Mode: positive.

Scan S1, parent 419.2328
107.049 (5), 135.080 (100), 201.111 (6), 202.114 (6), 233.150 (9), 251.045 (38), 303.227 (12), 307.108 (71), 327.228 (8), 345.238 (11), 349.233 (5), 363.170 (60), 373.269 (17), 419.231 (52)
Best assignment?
Ion C24H36O4P+, likely [M+H]+ of C24H35O4P; structure open. RT 18.8 min.
Peak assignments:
107.049 = C7H7O+
135.080 = C9H11O+
251.045 = C12H12O4P+
307.108 = C16H20O4P+
363.170 = C20H28O4P+
419.231 = C24H36O4P+ precursor

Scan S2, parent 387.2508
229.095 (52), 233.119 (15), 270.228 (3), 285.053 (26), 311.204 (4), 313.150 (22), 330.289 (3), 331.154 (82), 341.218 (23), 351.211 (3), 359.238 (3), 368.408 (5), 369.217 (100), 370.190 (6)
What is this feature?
Ion formula probably C24H35O4+. A better scan would help confirm this. Much of the strong signal is not assigned to this ion. RT 18.9 min.

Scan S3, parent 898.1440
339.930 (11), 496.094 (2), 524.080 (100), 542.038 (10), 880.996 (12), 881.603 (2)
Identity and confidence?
Ion formula probably C26H43N7O20P3S+. RT 19.1 min.
Possible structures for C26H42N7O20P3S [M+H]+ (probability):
citramalyl-CoA, CC(O)(CC(=O)SCCNC(=O)CCNC(=O)C(O)C(C)(C)COP(=O)(O)OP(=O)(O)OCC1OC(n2cnc3c(N)ncnc32)C(O)C1OP(=O)(O)O)C(=O)O (0.42)
2-hydroxyglutaryl-CoA, CC(C)(COP(=O)(O)OP(=O)(O)OCC1OC(n2cnc3c(N)ncnc32)C(O)C1OP(=O)(O)O)C(O)C(=O)NCCC(=O)NCCSC(=O)C(O)CCC(=O)O (0.05)
CC(C)(COP(=O)(O)OP(=O)(O)OCC1OC(n2cnc3c(N)ncnc32)C(O)C1OP(=O)(O)O)C(O)C(=O)NCCC(=O)NCCSC(=O)CC(O)CC(=O)O (0.04)
none of these (0.49)

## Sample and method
Species: Homo sapiens
Mass spectrometer: LTQ Orbitrap Velos
Preparation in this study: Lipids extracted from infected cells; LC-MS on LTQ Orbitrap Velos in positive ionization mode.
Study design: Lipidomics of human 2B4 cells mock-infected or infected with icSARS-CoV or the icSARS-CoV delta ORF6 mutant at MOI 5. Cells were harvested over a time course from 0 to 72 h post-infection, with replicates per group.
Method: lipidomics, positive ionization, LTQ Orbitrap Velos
Time: 48 h post-infection
Treatment: mock infection
Strain: 2B4
Dose: MOI 5
Material: cells
Study: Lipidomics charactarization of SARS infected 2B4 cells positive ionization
